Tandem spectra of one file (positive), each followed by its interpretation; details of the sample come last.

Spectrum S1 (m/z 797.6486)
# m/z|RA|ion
656.560|1000|
706.539|369|
184.073|277|C5H15NO4P+
655.554|265|
654.551|219|
565.519|72|
361.274|57|
385.274|56|
573.489|39|
628.539|36|
738.518|28|
575.516|25|
653.546|22|
435.312|20|
Result: Probably SM 41:3;O2, C46H89N2O6P, as [M+H]+. Retention time: 7.0 min.

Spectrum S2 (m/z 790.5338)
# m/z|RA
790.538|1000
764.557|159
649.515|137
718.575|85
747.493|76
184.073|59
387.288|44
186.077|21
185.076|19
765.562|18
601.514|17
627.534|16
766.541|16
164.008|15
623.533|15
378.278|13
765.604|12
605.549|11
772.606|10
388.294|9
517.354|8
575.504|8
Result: Best ion formula, uncertain: C45H77NO8P+. Retention time: 7.0 min.

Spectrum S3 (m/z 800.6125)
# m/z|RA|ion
800.612|1000|C45H87NO8P+ (precursor)
746.604|246|C42H85NO7P+ (C3H2O lost)
184.073|237|C5H15NO4P+
757.503|12|
798.088|8|
740.486|5|
Result: Best ion formula, uncertain: C45H87NO8P+. Class: Glycerophospholipids. Retention time: 7.1 min.

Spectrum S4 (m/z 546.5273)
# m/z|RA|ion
546.521|1000|C36H68NO2+ (precursor)
262.254|714|C18H32N+
528.524|117|
264.268|115|C18H34N+
250.251|59|C17H32N+
280.264|42|C18H34NO+
516.512|34|C35H66NO+ (CH2O lost)
Result: A weak lead: Cer 36:2;O2, C36H69NO3, [M+H-H2O]+. Retention time: 7.0 min.

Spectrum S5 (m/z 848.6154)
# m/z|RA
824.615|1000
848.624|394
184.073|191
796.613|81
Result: Best ion formula, uncertain: C49H87NO8P+. Retention time: 7.1 min.

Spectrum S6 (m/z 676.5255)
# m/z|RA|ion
653.548|1000|
676.528|997|C37H75NO7P+ (precursor)
534.523|652|C35H68NO2+ (C2H7O5P lost)
313.274|645|C19H37O3+
264.269|417|C18H34N+
364.261|316|C18H39NO4P+
535.508|142|C35H67O3+ (C2H8NO4P lost)
282.280|75|C18H36NO+
616.171|64|
516.510|59|
252.274|45|
285.242|44|C17H33O3+
392.292|36|
266.283|28|
436.281|25|
Result: Ion formula C37H75NO7P+; adduct and structure open. Class: Glycerophospholipids. Retention time: 7.1 min.

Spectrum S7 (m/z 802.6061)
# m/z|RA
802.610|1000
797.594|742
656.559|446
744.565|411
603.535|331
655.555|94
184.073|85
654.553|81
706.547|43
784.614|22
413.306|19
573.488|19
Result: Best ion formula, uncertain: C46H86NNaO6P+. Another ion of the same compound would help confirm this. Retention time: 7.0 min.

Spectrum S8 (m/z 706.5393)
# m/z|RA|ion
706.540|1000|C45H72NO5+ (precursor)
565.519|313|
385.278|240|
361.271|214|
573.483|165|
689.513|150|C45H69O5+ (NH3 lost)
435.315|139|
575.507|125|
311.240|101|
184.073|70|
689.537|62|
131.099|49|
203.179|37|C15H23+
671.504|37|C45H67O4+ (H2O + NH3 lost)
267.210|31|C20H27+
409.301|29|
159.118|24|
143.087|23|C11H11+
391.278|19|
157.099|18|
293.231|16|C15H33O5+
269.226|16|C20H29+
Result: Ion formula C45H72NO5+; adduct and structure open. Class: Glycerolipids. Retention time: 7.0 min.

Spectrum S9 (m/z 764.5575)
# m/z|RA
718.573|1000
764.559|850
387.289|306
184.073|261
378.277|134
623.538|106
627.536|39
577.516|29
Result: Best ion formula, uncertain: C44H79NO7P+. Retention time: 7.0 min.

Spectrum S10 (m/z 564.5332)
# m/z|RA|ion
546.523|1000|C36H68NO2+ (H2O lost)
262.252|822|C18H32N+
528.511|103|C36H66NO+ (2 H2O lost)
280.263|96|C18H34NO+
250.254|70|C17H32N+
264.269|59|C18H34N+
564.529|52|C36H70NO3+ (precursor)
284.295|29|
516.501|23|
546.383|23|
516.517|21|
Result: A weak lead: Cer 36:2;O2, C36H69NO3, [M+H]+. Retention time: 7.0 min.

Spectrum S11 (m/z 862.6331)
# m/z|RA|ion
862.634|1000|C50H89NO8P+ (precursor)
826.620|408|
627.536|150|C41H71O4+
184.073|148|C5H15NO4P+
768.557|101|C43H79NO8P+ (C7H10 lost)
802.610|92|C48H85NO6P+ (C2H4O2 lost)
797.602|46|C46H86O8P+ (C4H3N lost)
603.538|44|
744.566|38|C45H79NO5P+ (C5H10O3 lost)
601.515|34|
575.501|29|C37H67O4+
656.558|15|
809.613|10|
341.310|9|
827.604|9|
859.891|8|
Result: Best ion formula, uncertain: C50H89NO8P+. Retention time: 7.0 min.

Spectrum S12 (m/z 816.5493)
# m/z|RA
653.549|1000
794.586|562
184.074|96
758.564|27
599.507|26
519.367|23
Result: Best ion formula, uncertain: C45H80NNaO8P+. Retention time: 7.1 min.

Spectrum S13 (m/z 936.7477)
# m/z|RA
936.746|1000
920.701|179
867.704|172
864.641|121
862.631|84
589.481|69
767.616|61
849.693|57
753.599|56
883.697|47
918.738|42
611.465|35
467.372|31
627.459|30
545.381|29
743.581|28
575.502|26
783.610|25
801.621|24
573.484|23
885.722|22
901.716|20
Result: Mass differences fit H2O to 918.738, H2O + NH3 to 901.716. Retention time: 7.0 min.

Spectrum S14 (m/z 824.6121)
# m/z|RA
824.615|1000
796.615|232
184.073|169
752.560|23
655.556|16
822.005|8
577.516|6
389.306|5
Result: Best ion formula, uncertain: C47H87NO8P+. Retention time: 7.1 min.

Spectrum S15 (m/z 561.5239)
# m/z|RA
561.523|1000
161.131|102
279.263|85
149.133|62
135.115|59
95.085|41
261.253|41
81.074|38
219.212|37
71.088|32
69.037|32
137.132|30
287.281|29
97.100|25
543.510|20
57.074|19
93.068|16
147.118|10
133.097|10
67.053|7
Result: Low-mass fragments fit 149.133 C11H17+, 147.118 C11H15+, 97.100 C7H13+. Retention time: 7.1 min.

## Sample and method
Species: Rattus norvegicus
Preparation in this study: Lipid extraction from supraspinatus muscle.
Material: supraspinatus muscle
Setting: left shoulder
Health: rotator cuff tear
Time: 60 days after surgery
Dataset: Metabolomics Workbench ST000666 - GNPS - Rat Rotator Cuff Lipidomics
